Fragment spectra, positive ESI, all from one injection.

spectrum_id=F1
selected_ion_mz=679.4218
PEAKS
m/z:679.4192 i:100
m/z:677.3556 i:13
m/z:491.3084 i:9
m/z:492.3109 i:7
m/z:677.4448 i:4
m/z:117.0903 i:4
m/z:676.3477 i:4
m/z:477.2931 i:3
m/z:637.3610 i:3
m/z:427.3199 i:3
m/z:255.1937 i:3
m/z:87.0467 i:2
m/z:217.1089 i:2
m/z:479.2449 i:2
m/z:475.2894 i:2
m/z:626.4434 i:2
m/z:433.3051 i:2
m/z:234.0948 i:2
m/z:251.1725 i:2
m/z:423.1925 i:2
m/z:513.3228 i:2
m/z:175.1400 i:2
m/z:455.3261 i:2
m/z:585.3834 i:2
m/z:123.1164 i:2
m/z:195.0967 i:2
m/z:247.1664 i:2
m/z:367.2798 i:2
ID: Small ions: 123.1164 C9H15+. No formula scored well. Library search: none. It comes off at 349 s.

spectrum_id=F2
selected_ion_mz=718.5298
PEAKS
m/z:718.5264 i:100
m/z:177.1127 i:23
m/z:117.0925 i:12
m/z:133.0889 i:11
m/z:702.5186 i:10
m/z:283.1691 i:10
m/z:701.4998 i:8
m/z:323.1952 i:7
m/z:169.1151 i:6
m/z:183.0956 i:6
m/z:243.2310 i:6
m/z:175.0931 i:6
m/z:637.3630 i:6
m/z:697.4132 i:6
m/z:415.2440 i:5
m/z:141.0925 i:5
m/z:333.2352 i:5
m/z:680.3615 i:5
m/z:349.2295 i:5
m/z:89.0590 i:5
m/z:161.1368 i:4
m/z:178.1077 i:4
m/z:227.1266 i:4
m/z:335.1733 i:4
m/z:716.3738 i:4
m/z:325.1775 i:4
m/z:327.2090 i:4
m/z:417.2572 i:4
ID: Best ion formula, uncertain: C35H76NO13+. It comes off at 374 s.
Assigned peaks: 718.5264 = C35H76NO13+ precursor; 701.4998 = C35H73O13+ (NH3 lost); 335.1733 = C18H25NO5+•; 327.2090 = C25H27+; 325.1775 = C21H25O3+; 283.1691 = C19H23O2+; 243.2310 = C15H31O2+; 227.1266 = C12H19O4+; 178.1077 = C7H16NO4+; 177.1127 = C8H17O4+; 89.0590 = C4H9O2+

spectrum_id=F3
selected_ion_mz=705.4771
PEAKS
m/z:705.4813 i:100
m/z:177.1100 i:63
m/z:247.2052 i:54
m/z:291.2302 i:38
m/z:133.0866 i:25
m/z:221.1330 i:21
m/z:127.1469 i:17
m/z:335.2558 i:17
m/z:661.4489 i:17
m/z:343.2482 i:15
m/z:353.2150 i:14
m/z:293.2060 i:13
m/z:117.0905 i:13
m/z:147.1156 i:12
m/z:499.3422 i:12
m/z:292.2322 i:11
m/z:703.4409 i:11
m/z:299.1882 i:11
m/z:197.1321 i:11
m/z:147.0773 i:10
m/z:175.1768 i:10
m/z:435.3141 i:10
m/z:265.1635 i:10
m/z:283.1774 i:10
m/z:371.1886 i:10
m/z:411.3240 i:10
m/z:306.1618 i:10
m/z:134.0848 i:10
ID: Best ion formula, uncertain: C37H69O12+. It comes off at 382 s.
Assigned peaks: 705.4813 = C37H69O12+ precursor; 661.4489 = C35H65O11+ (C2H4O lost); 371.1886 = C15H31O10+; 353.2150 = C16H33O8+; 343.2482 = C19H35O5+; 335.2558 = C21H35O3+; 306.1618 = C21H22O2+•; 291.2302 = C19H31O2+; 265.1635 = C12H25O6+; 247.2052 = C17H27O+; 221.1330 = C17H17+; 197.1321 = C15H17+; 147.1156 = C11H15+; 133.0866 = C6H13O3+; 127.1469 = C9H19+; 117.0905 = C6H13O2+
Structure candidates for C37H68O12 [M+H]+, most likely first: CCCCCCCCCc1ccc(OCCOCCOCCOCCOCCOCCOCCOCCOCCOCCOCCO)cc1 0.37; CCC(C)CCC(CC)c1ccc(OCCOCCOCCOCCOCCOCCOCCOCCOCCOCCOCCO)cc1 0.14; CCCCCC(C)(CC)c1ccc(OCCOCCOCCOCCOCCOCCOCCOCCOCCOCCOCCO)cc1 0.09; CCCCCCC(C)(C)c1ccc(OCCOCCOCCOCCOCCOCCOCCOCCOCCOCCOCCO)cc1 0.05; not listed 0.35

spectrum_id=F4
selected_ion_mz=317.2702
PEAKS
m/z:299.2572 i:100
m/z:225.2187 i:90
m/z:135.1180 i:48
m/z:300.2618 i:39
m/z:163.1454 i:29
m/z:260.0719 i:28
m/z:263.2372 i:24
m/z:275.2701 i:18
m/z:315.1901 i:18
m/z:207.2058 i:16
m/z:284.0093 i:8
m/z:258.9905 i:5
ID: Likely formula C18H36O4 ([M+H]+, ion C18H37O4+). Much of the strong signal is not assigned to this ion. It comes off at 408 s.

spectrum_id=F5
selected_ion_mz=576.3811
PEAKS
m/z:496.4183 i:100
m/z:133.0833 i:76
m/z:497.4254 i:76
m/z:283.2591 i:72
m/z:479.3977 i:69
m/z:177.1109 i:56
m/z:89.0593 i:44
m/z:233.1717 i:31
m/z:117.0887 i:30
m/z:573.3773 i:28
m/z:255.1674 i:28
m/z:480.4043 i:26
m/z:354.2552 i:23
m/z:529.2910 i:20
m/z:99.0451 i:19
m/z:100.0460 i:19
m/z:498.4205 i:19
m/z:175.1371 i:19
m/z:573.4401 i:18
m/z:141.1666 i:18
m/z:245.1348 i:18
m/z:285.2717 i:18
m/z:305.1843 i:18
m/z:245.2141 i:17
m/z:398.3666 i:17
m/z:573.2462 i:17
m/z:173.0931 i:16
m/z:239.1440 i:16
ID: Best ion formula, uncertain: C26H58NO10S+. Another ion of the same compound would help confirm this. It comes off at 413 s.

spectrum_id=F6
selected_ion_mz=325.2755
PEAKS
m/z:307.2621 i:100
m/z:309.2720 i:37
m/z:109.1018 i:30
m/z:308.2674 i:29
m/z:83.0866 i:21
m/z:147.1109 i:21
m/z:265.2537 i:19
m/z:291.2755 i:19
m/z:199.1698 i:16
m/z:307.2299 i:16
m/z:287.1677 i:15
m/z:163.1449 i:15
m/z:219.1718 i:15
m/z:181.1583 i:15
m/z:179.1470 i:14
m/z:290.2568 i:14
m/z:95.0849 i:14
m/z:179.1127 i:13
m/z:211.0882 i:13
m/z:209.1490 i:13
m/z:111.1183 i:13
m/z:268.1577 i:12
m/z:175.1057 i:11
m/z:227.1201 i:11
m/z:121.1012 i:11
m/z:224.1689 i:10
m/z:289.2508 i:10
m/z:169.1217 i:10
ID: Best ion formula, uncertain: C20H37O3+. A better scan would help confirm this. It comes off at 413 s.

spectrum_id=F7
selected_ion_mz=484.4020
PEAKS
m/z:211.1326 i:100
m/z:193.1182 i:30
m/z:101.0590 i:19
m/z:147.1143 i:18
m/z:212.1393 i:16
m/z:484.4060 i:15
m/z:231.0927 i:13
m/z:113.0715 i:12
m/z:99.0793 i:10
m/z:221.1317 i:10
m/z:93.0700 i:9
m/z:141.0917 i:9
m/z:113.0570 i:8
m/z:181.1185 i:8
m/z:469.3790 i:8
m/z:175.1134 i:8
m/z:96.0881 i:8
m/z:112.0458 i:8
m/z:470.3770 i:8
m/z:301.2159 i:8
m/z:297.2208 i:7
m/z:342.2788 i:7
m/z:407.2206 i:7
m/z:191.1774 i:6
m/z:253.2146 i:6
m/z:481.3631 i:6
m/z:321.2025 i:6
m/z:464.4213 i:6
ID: Best ion formula, uncertain: C28H54NO5+. A better scan would help confirm this. It comes off at 493 s.
Assigned peaks: 253.2146 = C16H29O2+; 221.1317 = C17H17+; 211.1326 = C12H19O3+; 141.0917 = C8H13O2+; 101.0590 = C5H9O2+; 99.0793 = C6H11O+; 93.0700 = C7H9+

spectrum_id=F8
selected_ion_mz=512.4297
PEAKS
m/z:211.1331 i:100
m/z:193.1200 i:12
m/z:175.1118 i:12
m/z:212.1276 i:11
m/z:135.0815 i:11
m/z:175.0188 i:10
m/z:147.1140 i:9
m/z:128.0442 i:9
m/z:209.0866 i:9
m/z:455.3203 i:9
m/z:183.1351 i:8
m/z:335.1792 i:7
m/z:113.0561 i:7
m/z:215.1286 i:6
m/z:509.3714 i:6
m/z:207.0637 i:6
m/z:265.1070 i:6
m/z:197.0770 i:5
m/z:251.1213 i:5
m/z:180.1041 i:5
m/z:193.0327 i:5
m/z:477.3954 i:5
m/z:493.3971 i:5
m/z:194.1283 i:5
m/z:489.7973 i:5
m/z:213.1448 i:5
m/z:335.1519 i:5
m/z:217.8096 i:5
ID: Likely formula C30H54O5 ([M+NH4]+, ion C30H58NO5+). Another ion of the same compound would help confirm this. It comes off at 517 s.
Assigned peaks: 477.3954 = C30H53O4+ (H2O + NH3 lost); 215.1286 = C11H19O4+; 212.1276 = C11H18NO3+; 211.1331 = C12H19O3+; 175.1118 = C12H15O+; 135.0815 = C9H11O+

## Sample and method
Sample origin: Homo sapiens
Instrument: maXis
Preparation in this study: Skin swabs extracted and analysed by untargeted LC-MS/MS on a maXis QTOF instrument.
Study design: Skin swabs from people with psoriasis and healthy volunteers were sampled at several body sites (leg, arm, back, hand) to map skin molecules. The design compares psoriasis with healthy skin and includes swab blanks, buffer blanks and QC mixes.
Clinical group: healthy
Material: skin swab
Dataset: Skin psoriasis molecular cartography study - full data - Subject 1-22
